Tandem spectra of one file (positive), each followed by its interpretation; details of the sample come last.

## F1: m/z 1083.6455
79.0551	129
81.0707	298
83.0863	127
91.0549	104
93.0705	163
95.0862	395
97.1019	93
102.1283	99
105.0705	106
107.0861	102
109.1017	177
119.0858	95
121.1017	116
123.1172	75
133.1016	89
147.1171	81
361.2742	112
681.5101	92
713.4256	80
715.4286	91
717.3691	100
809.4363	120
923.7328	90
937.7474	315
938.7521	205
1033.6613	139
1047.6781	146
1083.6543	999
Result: Losses from the precursor: HCl to 1047.6781. Low-mass fragments fit 121.1017 C9H13+, 109.1017 C8H13+, 105.0705 C8H9+, 95.0862 C7H11+, 93.0705 C7H9+, 83.0863 C6H11+, 81.0707 C6H9+, 79.0551 C6H7+. Formula: undetermined. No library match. Eluted at 15.1 min.

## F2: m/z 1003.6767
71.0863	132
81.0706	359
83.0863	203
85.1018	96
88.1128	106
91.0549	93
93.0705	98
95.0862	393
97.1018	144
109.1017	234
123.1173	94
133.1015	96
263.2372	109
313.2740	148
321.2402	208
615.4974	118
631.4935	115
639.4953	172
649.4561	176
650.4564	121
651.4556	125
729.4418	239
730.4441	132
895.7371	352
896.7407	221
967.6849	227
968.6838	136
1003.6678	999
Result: Low-mass fragments fit 109.1017 C8H13+, 97.1018 C7H13+, 95.0862 C7H11+, 93.0705 C7H9+, 88.1128 C5H14N+, 83.0863 C6H11+, 81.0706 C6H9+, 71.0863 C5H11+. Formula: undetermined. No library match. Eluted at 15.1 min.

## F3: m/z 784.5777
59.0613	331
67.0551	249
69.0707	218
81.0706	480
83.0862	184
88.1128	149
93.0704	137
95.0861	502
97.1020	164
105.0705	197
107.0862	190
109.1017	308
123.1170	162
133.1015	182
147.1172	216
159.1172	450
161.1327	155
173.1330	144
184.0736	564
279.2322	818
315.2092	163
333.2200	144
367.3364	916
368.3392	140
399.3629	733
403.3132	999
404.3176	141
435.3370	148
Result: Low-mass fragments fit 159.1172 C12H15+, 147.1172 C11H15+, 109.1017 C8H13+, 95.0861 C7H11+, 81.0706 C6H9+, 69.0707 C5H9+, 67.0551 C5H7+, 59.0613 C2H7N2+. Formula: undetermined. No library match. Eluted at 15.1 min.

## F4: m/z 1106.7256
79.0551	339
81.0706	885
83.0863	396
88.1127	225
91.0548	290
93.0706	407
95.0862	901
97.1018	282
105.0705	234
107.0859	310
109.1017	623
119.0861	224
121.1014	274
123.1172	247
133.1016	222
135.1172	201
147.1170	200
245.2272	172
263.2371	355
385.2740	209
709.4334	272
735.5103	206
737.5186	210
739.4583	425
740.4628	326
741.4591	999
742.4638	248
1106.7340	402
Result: Low-mass fragments fit 109.1017 C8H13+, 107.0859 C8H11+, 95.0862 C7H11+, 93.0706 C7H9+, 91.0548 C7H7+, 83.0863 C6H11+, 81.0706 C6H9+, 79.0551 C6H7+. Possible markers: 91.0548 (benzyl or tropylium). Formula: undetermined. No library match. Eluted at 15.1 min.

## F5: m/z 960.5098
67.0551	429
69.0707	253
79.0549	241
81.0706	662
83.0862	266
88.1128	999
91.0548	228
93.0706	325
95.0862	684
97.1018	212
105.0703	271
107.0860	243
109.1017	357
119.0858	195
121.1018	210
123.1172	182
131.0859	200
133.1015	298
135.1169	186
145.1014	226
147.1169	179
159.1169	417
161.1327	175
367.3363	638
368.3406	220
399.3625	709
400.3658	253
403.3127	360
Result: Low-mass fragments fit 133.1015 C10H13+, 109.1017 C8H13+, 105.0703 C8H9+, 95.0862 C7H11+, 93.0706 C7H9+, 88.1128 C5H14N+, 81.0706 C6H9+, 67.0551 C5H7+. Formula: undetermined. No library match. Eluted at 15.1 min.

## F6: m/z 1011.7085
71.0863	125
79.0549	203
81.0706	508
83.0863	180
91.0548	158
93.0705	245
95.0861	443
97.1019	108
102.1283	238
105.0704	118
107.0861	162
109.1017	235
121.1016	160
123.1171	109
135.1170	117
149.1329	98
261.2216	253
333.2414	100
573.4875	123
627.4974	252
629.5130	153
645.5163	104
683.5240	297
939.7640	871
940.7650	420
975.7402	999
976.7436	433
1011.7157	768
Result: Losses from the precursor: HCl to 975.7402. Low-mass fragments fit 109.1017 C8H13+, 107.0861 C8H11+, 102.1283 C6H16N+, 95.0861 C7H11+, 93.0705 C7H9+, 83.0863 C6H11+, 81.0706 C6H9+, 79.0549 C6H7+. Formula: undetermined. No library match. Eluted at 15.1 min.

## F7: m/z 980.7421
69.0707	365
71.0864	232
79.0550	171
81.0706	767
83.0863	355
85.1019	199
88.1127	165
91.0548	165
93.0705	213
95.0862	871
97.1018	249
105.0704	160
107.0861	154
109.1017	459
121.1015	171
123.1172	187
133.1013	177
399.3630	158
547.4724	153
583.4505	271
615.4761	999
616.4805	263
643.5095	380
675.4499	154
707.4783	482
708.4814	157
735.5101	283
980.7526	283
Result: Low-mass fragments fit 109.1017 C8H13+, 97.1018 C7H13+, 95.0862 C7H11+, 93.0705 C7H9+, 83.0863 C6H11+, 81.0706 C6H9+, 71.0864 C5H11+, 69.0707 C5H9+. Formula: undetermined. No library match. Eluted at 15.1 min.

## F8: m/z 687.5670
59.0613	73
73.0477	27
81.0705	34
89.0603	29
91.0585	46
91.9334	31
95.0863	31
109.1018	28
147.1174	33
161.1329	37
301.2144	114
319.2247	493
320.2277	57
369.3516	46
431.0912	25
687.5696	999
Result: Ion formula probably C45H76NaO3+. Estimated probability 0.57. Eluted at 15.1 min.

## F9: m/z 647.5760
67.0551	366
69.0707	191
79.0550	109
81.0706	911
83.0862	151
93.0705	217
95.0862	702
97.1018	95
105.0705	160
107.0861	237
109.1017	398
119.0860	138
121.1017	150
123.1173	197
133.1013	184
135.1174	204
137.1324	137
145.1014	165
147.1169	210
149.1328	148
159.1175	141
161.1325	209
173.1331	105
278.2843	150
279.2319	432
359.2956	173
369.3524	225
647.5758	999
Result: A weak lead: CE 18:3, C45H74O2, [M+H]+. Estimated probability 0.58. Eluted at 15.1 min.

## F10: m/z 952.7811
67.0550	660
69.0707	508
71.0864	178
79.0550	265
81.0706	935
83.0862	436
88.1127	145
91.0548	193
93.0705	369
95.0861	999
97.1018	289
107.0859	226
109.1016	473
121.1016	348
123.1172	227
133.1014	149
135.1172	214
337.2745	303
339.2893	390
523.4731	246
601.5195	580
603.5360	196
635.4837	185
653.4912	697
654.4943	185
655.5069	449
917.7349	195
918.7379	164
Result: Low-mass fragments fit 121.1016 C9H13+, 109.1016 C8H13+, 95.0861 C7H11+, 93.0705 C7H9+, 83.0862 C6H11+, 81.0706 C6H9+, 69.0707 C5H9+, 67.0550 C5H7+. Formula: undetermined. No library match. Eluted at 15.2 min.

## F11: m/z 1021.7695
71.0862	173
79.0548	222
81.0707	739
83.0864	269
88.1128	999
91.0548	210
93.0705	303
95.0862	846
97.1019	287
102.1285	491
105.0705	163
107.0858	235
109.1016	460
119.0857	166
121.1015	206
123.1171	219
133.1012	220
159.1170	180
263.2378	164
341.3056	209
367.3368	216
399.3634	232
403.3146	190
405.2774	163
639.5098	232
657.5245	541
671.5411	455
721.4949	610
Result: Low-mass fragments fit 109.1016 C8H13+, 102.1285 C6H16N+, 97.1019 C7H13+, 95.0862 C7H11+, 93.0705 C7H9+, 88.1128 C5H14N+, 83.0864 C6H11+, 81.0707 C6H9+. Formula: undetermined. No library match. Eluted at 15.1 min.

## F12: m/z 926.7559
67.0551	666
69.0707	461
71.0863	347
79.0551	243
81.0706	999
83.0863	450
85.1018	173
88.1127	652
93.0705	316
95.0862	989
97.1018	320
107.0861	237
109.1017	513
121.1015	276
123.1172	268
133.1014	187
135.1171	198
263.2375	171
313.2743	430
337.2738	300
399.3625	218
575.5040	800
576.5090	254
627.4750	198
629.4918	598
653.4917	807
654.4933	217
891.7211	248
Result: Losses from the precursor: H2O + NH3 to 891.7211. Ion formula probably C61H100NO5+. This ion alone may not settle the call. Estimated probability 0.67. Eluted at 15.1 min.

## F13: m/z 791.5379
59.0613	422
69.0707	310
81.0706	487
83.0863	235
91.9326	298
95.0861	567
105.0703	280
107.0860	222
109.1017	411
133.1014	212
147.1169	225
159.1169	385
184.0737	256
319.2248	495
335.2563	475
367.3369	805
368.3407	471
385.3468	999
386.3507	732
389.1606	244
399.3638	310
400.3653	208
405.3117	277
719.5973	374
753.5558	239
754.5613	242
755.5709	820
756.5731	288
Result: Low-mass fragments fit 109.1017 C8H13+, 107.0860 C8H11+, 105.0703 C8H9+, 95.0861 C7H11+, 83.0863 C6H11+, 81.0706 C6H9+, 69.0707 C5H9+, 59.0613 C2H7N2+. Formula: undetermined. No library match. Eluted at 15.1 min.

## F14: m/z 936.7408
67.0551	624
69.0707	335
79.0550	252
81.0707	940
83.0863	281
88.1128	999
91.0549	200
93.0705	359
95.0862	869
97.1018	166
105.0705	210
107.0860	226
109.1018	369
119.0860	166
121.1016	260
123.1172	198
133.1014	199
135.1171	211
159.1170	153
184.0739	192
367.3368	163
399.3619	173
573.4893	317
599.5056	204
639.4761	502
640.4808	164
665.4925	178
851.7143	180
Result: Low-mass fragments fit 109.1018 C8H13+, 95.0862 C7H11+, 93.0705 C7H9+, 88.1128 C5H14N+, 83.0863 C6H11+, 81.0707 C6H9+, 69.0707 C5H9+, 67.0551 C5H7+. Formula: undetermined. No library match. Eluted at 15.2 min.

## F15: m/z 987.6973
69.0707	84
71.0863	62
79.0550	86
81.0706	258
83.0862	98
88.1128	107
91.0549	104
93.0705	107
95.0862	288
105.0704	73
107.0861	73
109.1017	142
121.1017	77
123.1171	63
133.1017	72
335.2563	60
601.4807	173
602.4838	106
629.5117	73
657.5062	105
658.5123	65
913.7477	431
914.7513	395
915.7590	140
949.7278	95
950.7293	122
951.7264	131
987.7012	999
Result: Losses from the precursor: HCl to 951.7264. Low-mass fragments fit 109.1017 C8H13+, 95.0862 C7H11+, 93.0705 C7H9+, 91.0549 C7H7+, 88.1128 C5H14N+, 83.0862 C6H11+, 81.0706 C6H9+, 79.0550 C6H7+. Possible markers: 91.0549 (benzyl or tropylium). Formula: undetermined. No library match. Eluted at 15.1 min.

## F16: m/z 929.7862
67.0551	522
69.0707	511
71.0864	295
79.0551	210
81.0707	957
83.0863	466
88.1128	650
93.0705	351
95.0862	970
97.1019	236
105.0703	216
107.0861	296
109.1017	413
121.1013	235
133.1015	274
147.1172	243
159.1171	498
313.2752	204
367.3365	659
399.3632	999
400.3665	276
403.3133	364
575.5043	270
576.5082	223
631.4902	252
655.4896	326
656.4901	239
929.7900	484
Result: Low-mass fragments fit 109.1017 C8H13+, 95.0862 C7H11+, 93.0705 C7H9+, 88.1128 C5H14N+, 83.0863 C6H11+, 81.0707 C6H9+, 69.0707 C5H9+, 67.0551 C5H7+. Formula: undetermined. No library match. Eluted at 15.1 min.

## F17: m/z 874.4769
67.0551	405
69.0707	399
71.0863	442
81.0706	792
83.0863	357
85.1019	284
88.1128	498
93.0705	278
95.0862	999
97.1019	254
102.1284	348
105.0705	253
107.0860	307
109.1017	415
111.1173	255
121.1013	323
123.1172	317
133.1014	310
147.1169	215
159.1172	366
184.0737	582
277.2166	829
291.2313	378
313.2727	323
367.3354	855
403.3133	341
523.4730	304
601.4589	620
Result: Low-mass fragments fit 159.1172 C12H15+, 109.1017 C8H13+, 95.0862 C7H11+, 88.1128 C5H14N+, 81.0706 C6H9+, 71.0863 C5H11+, 69.0707 C5H9+, 67.0551 C5H7+. Formula: undetermined. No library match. Eluted at 15.2 min.

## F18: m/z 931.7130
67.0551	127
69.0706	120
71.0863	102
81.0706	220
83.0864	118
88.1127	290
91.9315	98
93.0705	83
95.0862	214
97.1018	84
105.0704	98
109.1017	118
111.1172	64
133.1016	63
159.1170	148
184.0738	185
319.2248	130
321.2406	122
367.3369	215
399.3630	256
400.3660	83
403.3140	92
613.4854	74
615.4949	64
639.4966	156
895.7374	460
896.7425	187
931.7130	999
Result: Losses from the precursor: HCl to 895.7374. Low-mass fragments fit 109.1017 C8H13+, 95.0862 C7H11+, 88.1127 C5H14N+, 83.0864 C6H11+, 81.0706 C6H9+, 71.0863 C5H11+, 69.0706 C5H9+, 67.0551 C5H7+. Formula: undetermined. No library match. Eluted at 15.1 min.

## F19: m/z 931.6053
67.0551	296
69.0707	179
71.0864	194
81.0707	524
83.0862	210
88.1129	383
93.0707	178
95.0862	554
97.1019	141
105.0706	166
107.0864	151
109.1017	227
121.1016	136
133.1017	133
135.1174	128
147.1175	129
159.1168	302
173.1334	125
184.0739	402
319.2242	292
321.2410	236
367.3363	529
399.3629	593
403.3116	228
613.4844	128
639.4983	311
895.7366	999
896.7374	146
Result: Low-mass fragments fit 109.1017 C8H13+, 95.0862 C7H11+, 88.1129 C5H14N+, 83.0862 C6H11+, 81.0707 C6H9+, 71.0864 C5H11+, 69.0707 C5H9+, 67.0551 C5H7+. Formula: undetermined. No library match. Eluted at 15.2 min.

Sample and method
Instrument: Q-Exactive
Study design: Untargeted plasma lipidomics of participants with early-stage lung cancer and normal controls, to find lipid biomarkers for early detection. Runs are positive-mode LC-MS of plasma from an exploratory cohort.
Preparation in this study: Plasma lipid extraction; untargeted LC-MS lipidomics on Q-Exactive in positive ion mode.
Run type: pooled QC
Dataset: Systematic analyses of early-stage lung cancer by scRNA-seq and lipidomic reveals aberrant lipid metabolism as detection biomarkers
